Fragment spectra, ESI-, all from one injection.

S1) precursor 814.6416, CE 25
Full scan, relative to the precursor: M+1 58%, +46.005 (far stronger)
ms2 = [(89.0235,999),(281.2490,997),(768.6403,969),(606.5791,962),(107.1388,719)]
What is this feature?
Ion formula C46H88NO10-; adduct and structure open. This scan alone may not settle the call. Elutes at 763 s.

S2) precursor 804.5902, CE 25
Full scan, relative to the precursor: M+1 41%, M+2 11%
ms2 = [(329.2499,999,"C22H33O2-"),(281.2495,782,"C18H33O2-"),(255.2337,357,"C16H31O2-"),(804.5929,336,"C47H83NO7P- (precursor)"),(357.2812,303,"C24H37O2-"),(744.5594,293),(303.2338,210,"C20H31O2-"),(492.3481,143,"C25H51NO6P-"),(285.2610,68),(140.0119,46,"C2H7NO4P-")]
Identity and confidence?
C47H83NO7P-; most likely C47H84NO7P as [M-H]-. No structure assigned. Elutes at 759 s.

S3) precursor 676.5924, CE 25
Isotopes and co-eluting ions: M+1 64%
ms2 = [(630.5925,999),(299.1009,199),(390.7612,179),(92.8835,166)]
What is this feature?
Reads as inorganic or metal-containing ion. Elutes at 761 s.

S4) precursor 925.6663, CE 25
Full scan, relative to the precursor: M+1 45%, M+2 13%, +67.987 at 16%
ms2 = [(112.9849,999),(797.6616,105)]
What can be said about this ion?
Ion formula C49H95N2NaO10P-; adduct and structure open. This ion alone may not settle the call. Elutes at 757 s.

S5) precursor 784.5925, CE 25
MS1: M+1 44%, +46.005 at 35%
ms2 = [(321.2811,999,"C21H37O2-"),(283.2656,320,"C18H35O2-"),(335.2972,277,"C22H39O2-"),(784.5963,239,"C44H83NO8P- (precursor)"),(307.2645,152,"C20H35O2-"),(281.2499,82,"C18H33O2-"),(279.2344,76,"C18H31O2-"),(267.2354,57),(480.3145,43)]
Which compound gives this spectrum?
Ion formula probably C44H83NO8P-. Elutes at 765 s.

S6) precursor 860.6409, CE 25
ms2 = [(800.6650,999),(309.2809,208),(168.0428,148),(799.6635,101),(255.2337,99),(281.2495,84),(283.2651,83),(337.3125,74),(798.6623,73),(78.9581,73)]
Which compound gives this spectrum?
Ion formula probably C47H91NO10P-. The spectrum may be mixed. Elutes at 763 s.

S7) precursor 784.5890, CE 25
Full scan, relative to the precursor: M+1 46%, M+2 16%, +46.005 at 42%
ms2 = [(335.2970,999,"C22H39O2-"),(281.2493,346,"C18H33O2-"),(267.2336,117,"C17H31O2-"),(307.2651,105,"C20H35O2-"),(295.2649,101,"C19H35O2-"),(309.2809,95,"C20H37O2-"),(279.2334,94,"C18H31O2-"),(323.2964,92,"C21H39O2-"),(466.3301,81)]
Identity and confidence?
C44H83NO8P-; most likely C44H84NO8P as [M-H]-. No structure assigned. Class: Glycerophospholipids. Elutes at 758 s.

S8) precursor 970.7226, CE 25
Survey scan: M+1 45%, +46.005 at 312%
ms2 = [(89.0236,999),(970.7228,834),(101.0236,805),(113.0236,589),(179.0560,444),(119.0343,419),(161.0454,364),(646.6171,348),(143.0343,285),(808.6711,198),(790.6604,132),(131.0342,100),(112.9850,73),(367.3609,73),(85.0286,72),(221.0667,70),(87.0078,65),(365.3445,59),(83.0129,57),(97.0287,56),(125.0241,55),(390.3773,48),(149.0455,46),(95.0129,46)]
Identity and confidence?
Ion formula C54H100NO13-; adduct and structure open. Elutes at 769 s.

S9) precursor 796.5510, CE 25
ms2 = [(281.2495,999,"C18H33O2-"),(728.5624,320,"C41H79NO7P-"),(168.0426,287),(333.2806,160,"C22H37O2-"),(78.9580,138),(309.2808,88,"C20H37O2-"),(283.2654,76,"C18H35O2-"),(464.3185,75),(305.2492,74,"C20H33O2-"),(281.2144,48)]
Annotation?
Probably PE O-36:2, C41H80NO7P, as [M-H+HCOONa]-. This ion alone may not settle the call. Elutes at 762 s.

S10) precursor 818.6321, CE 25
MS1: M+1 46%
ms2 = [(281.2496,999,"C18H33O2-"),(758.6102,498,"C43H85NO7P-"),(357.2825,208),(309.2799,133,"C20H37O2-"),(494.3646,61),(255.2332,54,"C16H31O2-")]
Which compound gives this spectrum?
Tentatively the lipid PC O-36:1 (C44H88NO7P, [M+HCOO]-). Elutes at 765 s.

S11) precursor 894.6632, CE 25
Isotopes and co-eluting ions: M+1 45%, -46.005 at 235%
ms2 = [(359.2959,999,"C24H39O2-"),(834.6473,950),(301.2188,668,"C20H29O2-"),(329.2491,639,"C22H33O2-"),(135.0573,291),(179.8238,257),(338.9012,235),(201.8348,233),(616.5602,217),(184.9969,210),(219.8634,205)]
What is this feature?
Ion formula C51H93NO9P-; adduct and structure open. Class: Glycerophospholipids. This scan alone may not settle the call. Elutes at 766 s.

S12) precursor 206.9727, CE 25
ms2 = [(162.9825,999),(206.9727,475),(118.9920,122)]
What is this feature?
Reads as inorganic or metal-containing ion. Elutes at 762 s.

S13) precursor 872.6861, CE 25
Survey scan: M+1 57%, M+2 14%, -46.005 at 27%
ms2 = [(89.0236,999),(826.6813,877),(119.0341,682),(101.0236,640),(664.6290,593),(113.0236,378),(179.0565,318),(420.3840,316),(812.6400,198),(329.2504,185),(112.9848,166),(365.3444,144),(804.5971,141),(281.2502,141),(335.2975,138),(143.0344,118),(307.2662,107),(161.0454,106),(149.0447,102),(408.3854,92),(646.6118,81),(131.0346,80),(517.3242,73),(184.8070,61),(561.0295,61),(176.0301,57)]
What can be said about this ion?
Ion formula C49H94NO11-; adduct and structure open. Elutes at 758 s.

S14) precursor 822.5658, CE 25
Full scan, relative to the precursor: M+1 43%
ms2 = [(359.2961,999,"C24H39O2-"),(309.2809,874,"C20H37O2-"),(281.2485,625,"C18H33O2-"),(754.5804,476),(305.2491,475,"C20H33O2-"),(301.9003,461),(283.2648,386,"C18H35O2-"),(335.2972,221,"C22H39O2-"),(542.0790,172),(537.6773,164),(716.6116,155),(592.5341,155),(593.1409,145),(88.9434,139),(276.1942,135)]
Best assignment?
Tentatively the lipid PE O-38:3 (C43H82NO7P, [M-H+HCOONa]-). This ion alone may not settle the call. Elutes at 760 s.

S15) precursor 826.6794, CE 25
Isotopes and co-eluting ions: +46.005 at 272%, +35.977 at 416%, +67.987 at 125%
ms2 = [(281.2495,999,"C18H33O2-"),(309.2805,924,"C20H37O2-"),(337.3120,496,"C22H41O2-"),(89.0237,350,"C3H5O3-"),(101.0236,240),(119.0343,222),(664.6294,149),(420.3860,130,"C27H50NO2-"),(113.0239,111,"C5H5O3-"),(691.1011,68),(454.8577,61),(168.0440,59),(220.0907,58),(242.7821,57)]
What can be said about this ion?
C48H92NO9-; most likely C48H93NO9 as [M-H]-. No structure assigned. This scan alone may not settle the call. Elutes at 760 s.

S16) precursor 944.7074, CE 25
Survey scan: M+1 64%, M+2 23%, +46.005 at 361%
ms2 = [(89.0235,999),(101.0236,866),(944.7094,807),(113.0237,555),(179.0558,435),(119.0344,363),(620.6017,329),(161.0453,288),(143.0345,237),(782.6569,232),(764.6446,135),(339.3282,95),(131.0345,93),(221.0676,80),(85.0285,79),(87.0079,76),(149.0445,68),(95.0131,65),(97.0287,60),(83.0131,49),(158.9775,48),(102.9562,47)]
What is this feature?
Ion formula C52H98NO13-; adduct and structure open. Elutes at 769 s.

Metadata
Sample origin: Homo sapiens
Mass spectrometer: ABI Sciex 6600 TripleTOF
Run details: strain: PLC/PRF/5 (PLC) hepatocellular carcinoma cell line; material: Cultured cells; genotype: wild type; chromatography: HILIC; ACQUITY UPLC BEH Amide (100 x 2.1mm,1.7um)
Title: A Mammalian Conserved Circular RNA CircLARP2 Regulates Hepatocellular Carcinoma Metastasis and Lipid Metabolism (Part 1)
